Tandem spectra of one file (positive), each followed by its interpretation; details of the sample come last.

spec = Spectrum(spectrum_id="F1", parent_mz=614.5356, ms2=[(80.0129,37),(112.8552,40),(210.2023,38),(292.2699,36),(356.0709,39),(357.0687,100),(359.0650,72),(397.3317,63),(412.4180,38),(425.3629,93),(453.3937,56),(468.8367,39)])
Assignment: Ion formula probably C36H72NO6+. Much of the strong signal is not assigned to this ion. It comes off at 5 s. Energy setting: 23.

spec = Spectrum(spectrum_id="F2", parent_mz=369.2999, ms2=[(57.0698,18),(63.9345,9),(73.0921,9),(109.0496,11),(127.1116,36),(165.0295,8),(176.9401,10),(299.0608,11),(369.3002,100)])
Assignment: Ion formula probably C22H41O4+. Possibly formed in the source. It comes off at 6 s. Energy setting: 23.

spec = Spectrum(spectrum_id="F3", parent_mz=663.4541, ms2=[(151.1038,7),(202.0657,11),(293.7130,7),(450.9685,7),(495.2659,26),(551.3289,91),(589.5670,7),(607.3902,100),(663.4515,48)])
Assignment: Mass differences fit C4H8 to 607.3902. [M+H]+ of C42H63O4P, probably Tris(2,4-di-tert-butylphenyl)phosphate, CC(C)(C)c1ccc(OP(=O)(Oc2ccc(C(C)(C)C)cc2C(C)(C)C)Oc2ccc(C(C)(C)C)cc2C(C)(C)C)c(C(C)(C)C)c1. Class: Organic phosphoric acids and derivatives. It comes off at 7 s. Energy setting: 23.
Ranked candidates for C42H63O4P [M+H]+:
- Tris(2,4-di-tert-butylphenyl)phosphate, CC(C)(C)c1ccc(OP(=O)(Oc2ccc(C(C)(C)C)cc2C(C)(C)C)Oc2ccc(C(C)(C)C)cc2C(C)(C)C)c(C(C)(C)C)c1: 0.76
- other: 0.24

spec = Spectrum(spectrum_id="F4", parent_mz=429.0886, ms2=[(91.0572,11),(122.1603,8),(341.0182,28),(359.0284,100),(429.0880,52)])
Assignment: Reads as siloxane background ion. It comes off at 8 s. Energy setting: 23.

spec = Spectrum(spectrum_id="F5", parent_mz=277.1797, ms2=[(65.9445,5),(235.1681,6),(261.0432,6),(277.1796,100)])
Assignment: Mass differences fit C2H2O to 235.1681. Ion formula probably C17H25O3+. This scan alone may not settle the call. It comes off at 8 s. Energy setting: 23.

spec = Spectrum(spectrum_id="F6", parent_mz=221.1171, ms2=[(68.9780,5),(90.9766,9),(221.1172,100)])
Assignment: Ion formula probably C13H17O3+. Possibly formed in the source. It comes off at 8 s. Energy setting: 23.

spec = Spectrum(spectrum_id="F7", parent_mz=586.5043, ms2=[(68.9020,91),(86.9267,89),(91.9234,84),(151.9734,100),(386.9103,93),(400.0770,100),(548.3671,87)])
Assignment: Ion formula probably C34H68NO6+. This scan alone may not settle the call. Much of the strong signal is not assigned to this ion. It comes off at 8 s. Energy setting: 23.

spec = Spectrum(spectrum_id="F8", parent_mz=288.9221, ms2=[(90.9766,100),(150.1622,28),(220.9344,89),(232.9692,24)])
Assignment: Reads as inorganic or metal-containing ion. It comes off at 9 s. Energy setting: 23.

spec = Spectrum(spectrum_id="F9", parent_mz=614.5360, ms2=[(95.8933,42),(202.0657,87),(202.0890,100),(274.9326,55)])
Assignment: Ion formula probably C36H72NO6+. This scan alone may not settle the call. Much of the strong signal is not assigned to this ion. It comes off at 9 s. Energy setting: 23.

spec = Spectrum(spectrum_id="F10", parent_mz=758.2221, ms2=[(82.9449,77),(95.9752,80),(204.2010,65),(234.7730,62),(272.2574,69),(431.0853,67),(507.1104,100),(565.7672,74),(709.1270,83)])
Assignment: Reads as siloxane background ion. This scan alone may not settle the call. It comes off at 10 s. Energy setting: 23.

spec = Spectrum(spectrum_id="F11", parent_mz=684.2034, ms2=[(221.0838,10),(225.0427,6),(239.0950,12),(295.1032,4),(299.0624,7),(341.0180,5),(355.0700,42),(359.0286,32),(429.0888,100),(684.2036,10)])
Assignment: Reads as siloxane background ion. It comes off at 11 s. Energy setting: 23.

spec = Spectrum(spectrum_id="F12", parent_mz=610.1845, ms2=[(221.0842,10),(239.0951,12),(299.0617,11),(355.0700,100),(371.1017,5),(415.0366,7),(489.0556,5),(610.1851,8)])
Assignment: Reads as siloxane background ion. It comes off at 12 s. Energy setting: 23.

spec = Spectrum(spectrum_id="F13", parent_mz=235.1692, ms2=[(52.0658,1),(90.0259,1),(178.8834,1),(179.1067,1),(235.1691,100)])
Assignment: Mass differences fit C4H8 to 179.1067. Ion formula probably C15H23O2+. It comes off at 13 s. Energy setting: 23.

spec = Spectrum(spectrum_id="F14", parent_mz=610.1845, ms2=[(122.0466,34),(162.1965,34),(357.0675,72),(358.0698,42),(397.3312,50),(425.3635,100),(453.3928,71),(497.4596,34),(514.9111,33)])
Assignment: Reads as siloxane background ion. This scan alone may not settle the call. It comes off at 13 s. Energy setting: 23.

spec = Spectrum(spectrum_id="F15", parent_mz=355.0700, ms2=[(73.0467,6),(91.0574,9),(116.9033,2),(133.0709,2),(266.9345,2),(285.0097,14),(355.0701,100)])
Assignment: Reads as siloxane background ion. It comes off at 13 s. Energy setting: 23.

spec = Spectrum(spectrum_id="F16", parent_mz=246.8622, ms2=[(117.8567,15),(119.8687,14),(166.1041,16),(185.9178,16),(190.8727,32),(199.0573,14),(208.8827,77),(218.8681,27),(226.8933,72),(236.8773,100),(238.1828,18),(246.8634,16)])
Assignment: Reads as inorganic or metal-containing ion. It comes off at 14 s. Energy setting: 23.

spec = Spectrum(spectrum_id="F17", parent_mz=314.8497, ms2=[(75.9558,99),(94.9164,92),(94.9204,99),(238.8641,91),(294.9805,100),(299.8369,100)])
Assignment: Reads as inorganic or metal-containing ion. It comes off at 14 s. Energy setting: 23.

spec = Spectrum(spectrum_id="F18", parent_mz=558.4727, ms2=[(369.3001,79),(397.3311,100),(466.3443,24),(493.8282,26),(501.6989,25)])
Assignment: Ion formula probably C32H64NO6+. It comes off at 14 s. Energy setting: 23.

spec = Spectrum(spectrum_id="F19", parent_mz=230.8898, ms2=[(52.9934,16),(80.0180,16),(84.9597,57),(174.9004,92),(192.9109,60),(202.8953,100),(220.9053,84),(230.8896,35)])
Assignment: Reads as inorganic or metal-containing ion. It comes off at 15 s. Energy setting: 23.

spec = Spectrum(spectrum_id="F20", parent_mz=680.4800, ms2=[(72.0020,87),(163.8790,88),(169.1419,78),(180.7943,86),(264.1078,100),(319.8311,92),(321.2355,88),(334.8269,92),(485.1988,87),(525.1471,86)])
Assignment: Ion formula C42H67NO4P+; adduct and structure open. Another ion of the same compound would help confirm this. Much of the strong signal is not assigned to this ion. It comes off at 15 s. Energy setting: 23.

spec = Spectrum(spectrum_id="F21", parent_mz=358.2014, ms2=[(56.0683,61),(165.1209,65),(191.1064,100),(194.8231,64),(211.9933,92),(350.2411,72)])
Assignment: Ion formula probably C21H28NO4+. It comes off at 16 s. Energy setting: 23.

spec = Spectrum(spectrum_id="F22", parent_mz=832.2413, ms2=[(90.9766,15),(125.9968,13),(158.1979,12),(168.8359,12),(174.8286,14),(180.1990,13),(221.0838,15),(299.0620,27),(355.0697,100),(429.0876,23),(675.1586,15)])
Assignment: Reads as siloxane background ion. This scan alone may not settle the call. It comes off at 16 s. Energy setting: 23.

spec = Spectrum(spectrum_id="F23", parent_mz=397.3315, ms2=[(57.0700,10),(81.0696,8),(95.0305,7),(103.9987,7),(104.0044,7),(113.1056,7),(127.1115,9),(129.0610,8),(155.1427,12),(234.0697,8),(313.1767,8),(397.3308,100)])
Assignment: Ion formula probably C24H45O4+. Possibly formed in the source. It comes off at 17 s. Energy setting: 23.

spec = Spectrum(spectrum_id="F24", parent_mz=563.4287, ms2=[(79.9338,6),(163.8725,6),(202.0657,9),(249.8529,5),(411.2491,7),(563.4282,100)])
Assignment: Ion formula probably C32H60NaO6+. Another ion of the same compound would help confirm this. It comes off at 18 s. Energy setting: 23.

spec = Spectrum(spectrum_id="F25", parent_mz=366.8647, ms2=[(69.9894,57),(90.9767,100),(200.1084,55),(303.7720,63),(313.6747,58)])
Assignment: Reads as inorganic or metal-containing ion. It comes off at 18 s. Energy setting: 23.

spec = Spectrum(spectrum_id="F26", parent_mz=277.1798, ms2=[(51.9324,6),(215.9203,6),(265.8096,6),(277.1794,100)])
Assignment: Ion formula probably C17H25O3+. It comes off at 19 s. Energy setting: 23.

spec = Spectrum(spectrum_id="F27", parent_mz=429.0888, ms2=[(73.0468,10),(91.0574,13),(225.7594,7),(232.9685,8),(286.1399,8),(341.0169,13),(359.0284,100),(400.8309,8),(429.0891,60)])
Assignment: Reads as siloxane background ion. It comes off at 19 s. Energy setting: 23.

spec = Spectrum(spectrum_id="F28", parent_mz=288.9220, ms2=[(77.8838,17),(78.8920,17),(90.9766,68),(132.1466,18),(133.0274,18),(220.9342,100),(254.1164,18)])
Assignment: Reads as inorganic or metal-containing ion. It comes off at 20 s. Energy setting: 23.

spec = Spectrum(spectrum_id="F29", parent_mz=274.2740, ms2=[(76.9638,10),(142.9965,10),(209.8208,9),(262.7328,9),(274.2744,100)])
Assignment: Ion formula probably C16H36NO2+. It comes off at 23 s. Energy setting: 23.

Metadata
Sample origin: Homo sapiens
Acquired on: Thermo Orbitrap Exploris 240
Treatment: HCMV infection (TB40/E-GFP)
Strain: HFF-hTERT fibroblasts
Material: cultured fibroblast cells
Time: 72 hours post infection
Sample: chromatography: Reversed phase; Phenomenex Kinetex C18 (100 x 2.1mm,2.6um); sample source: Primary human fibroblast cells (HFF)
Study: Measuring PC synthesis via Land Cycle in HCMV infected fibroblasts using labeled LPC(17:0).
